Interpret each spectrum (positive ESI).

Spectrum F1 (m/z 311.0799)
92.0491 177 C6H6N+ (*c1ccc(N)cc1)
108.0439 396 C6H6NO+
127.0495 42 C5H7N2O2+
141.0524 42
154.0601 106 C6H8N3O2+ (*Nc1cc(OC)nc(OC)n1)
155.0675 61
156.0102 355 C6H6NO2S+ (*S(=O)(=O)c1ccc(N)cc1)
156.0755 999 C6H10N3O2+ (*Nc1cc(OC)nc(OC)n1)
157.0782 76
173.0574 74
218.0213 85 C6H8N3O4S+ (*S(=O)(=O)Nc1cc(OC)nc(OC)n1)
230.0779 42
245.1021 100 C12H13N4O2+ (loss of H2O2S)
311.0795 138 C12H15N4O4S+ precursor
Assignment: Likely Sulfadimethoxine, COc1cc(NS(=O)(=O)c2ccc(N)cc2)nc(OC)n1 (C12H14N4O4S, [M+H]+). Likely class: Benzene and substituted derivatives. It comes off at 235 s.
Chance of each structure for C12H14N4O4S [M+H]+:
- Sulfadimethoxine, COc1cc(NS(=O)(=O)c2ccc(N)cc2)nc(OC)n1 0.79
- sulphamoprine, COc1cc(OC)nc(NS(=O)(=O)c2ccc(N)cc2)n1 0.09
- Sulfadoxine, COc1ncnc(NS(=O)(=O)c2ccc(N)cc2)c1OC 0.05
- other 0.07

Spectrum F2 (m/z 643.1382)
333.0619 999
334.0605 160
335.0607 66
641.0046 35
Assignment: Tentative composition C24H28N8NaO8S2+. It comes off at 236 s.

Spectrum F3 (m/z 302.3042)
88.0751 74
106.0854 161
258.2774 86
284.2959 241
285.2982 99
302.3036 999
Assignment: Likely formula C18H39NO2 ([M+H]+, ion C18H40NO2+). It comes off at 356 s.

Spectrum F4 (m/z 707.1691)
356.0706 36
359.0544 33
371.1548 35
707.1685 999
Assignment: Likely siloxane background ion. A better scan would help confirm this. It comes off at 575 s.

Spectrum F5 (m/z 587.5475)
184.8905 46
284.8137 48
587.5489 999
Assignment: The ion is C36H72N2NaO2+. Another ion of the same compound would help confirm this. It comes off at 575 s.

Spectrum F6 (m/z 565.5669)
281.2931 186 C18H37N2+
282.2786 999 C18H36NO+
283.2812 226
299.3045 233 C18H39N2O+
300.3090 40
309.3253 197 C20H41N2+
310.3098 975 C20H40NO+
311.3131 220
327.3359 211 C20H43N2O+
328.3383 52
565.5651 86 C36H73N2O2+ precursor
Assignment: [M+H]+ of C36H72N2O2; probably N-[2-(hexadecanoylamino)ethyl]octadecanamide, CCCCCCCCCCCCCCCCCC(=O)NCCNC(=O)CCCCCCCCCCCCCCC or a near isomer. Likely class: Fatty Acyls. It comes off at 583 s.
Chance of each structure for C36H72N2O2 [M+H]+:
- N-[2-(hexadecanoylamino)ethyl]octadecanamide, CCCCCCCCCCCCCCCCCC(=O)NCCNC(=O)CCCCCCCCCCCCCCC 0.73
- other 0.27

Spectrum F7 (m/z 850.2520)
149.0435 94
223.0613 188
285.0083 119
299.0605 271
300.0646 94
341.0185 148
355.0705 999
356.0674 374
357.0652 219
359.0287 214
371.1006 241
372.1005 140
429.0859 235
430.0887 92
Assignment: Likely siloxane background ion. It comes off at 631 s.

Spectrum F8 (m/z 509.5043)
226.2158 294 C14H28NO+
253.2616 179 C16H33N2+
254.2466 999 C16H32NO+
255.2494 190
271.2702 104
272.2769 44
281.2947 119 C18H37N2+
282.2781 915 C18H36NO+
283.2815 170
299.3048 113 C18H39N2O+
300.3073 49
310.3094 193 C20H40NO+
327.3367 47 C20H43N2O+
509.5101 73
Assignment: Tentatively N-[2-(tetradecanoylamino)ethyl]hexadecanamide, CCCCCCCCCCCCCCCC(=O)NCCNC(=O)CCCCCCCCCCCCC or a related isomer (C32H64N2O2, [M+H]+). Likely class: Fatty Acyls. It comes off at 638 s.
Chance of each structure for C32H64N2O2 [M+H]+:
- N-[2-(tetradecanoylamino)ethyl]hexadecanamide, CCCCCCCCCCCCCCCC(=O)NCCNC(=O)CCCCCCCCCCCCC 0.50
- other 0.50

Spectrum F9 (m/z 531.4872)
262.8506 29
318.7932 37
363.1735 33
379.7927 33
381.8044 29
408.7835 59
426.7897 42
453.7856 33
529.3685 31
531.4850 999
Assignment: The ion is C32H64N2NaO2+. Another ion of the same compound would help confirm this. It comes off at 639 s.

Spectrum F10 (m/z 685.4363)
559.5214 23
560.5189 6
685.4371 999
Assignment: The ion is C42H63NaO4P+. Another ion of the same compound would help confirm this. It comes off at 684 s.

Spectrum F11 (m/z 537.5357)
281.2933 141 C18H37N2+
282.2782 999 C18H36NO+
283.2820 206
299.3048 163 C18H39N2O+
300.3070 42
Assignment: Tentatively N-[2-(hexadecanoylamino)ethyl]hexadecanamide, CCCCCCCCCCCCCCCC(=O)NCCNC(=O)CCCCCCCCCCCCCCC or a related isomer (C34H68N2O2, [M+H]+). Likely class: Fatty Acyls. It comes off at 685 s.
Chance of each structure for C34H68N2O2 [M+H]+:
- N-[2-(hexadecanoylamino)ethyl]hexadecanamide, CCCCCCCCCCCCCCCC(=O)NCCNC(=O)CCCCCCCCCCCCCCC 0.68
- other 0.32

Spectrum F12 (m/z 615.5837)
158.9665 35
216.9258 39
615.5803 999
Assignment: Likely inorganic or metal-containing ion. A better scan would help confirm this. It comes off at 699 s.

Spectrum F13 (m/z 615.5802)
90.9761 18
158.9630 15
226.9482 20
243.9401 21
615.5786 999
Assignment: Likely inorganic or metal-containing ion. It comes off at 703 s.

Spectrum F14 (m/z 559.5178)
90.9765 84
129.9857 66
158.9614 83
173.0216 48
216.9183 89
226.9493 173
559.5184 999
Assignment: Likely inorganic or metal-containing ion. It comes off at 715 s.

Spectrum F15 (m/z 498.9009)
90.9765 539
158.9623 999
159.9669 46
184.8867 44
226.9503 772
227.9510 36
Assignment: Likely salt cluster ion: C7H3O10F6Na6+. It comes off at 729 s.

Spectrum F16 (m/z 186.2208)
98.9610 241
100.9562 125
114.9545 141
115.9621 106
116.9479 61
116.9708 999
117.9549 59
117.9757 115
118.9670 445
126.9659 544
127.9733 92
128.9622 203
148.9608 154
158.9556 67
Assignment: The ion is C12H28N+. May be an in-source fragment. Some main peaks are unassigned, so the spectrum may be mixed. It comes off at 732 s.

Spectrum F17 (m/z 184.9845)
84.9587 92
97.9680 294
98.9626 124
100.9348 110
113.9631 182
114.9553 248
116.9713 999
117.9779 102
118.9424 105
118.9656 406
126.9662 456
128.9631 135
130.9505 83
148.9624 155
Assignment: Likely inorganic or metal-containing ion. It comes off at 733 s.

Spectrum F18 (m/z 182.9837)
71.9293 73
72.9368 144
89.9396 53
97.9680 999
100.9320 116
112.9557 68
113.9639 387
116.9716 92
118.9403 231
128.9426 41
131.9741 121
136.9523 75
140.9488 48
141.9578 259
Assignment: Likely inorganic or metal-containing ion. It comes off at 740 s.

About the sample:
Mass spectrometer: maXis
Method: C18 UHPLC maXis positive
Run type: blank
Project: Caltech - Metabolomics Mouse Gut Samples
Keywords: mouse, fecal, cecum
Repository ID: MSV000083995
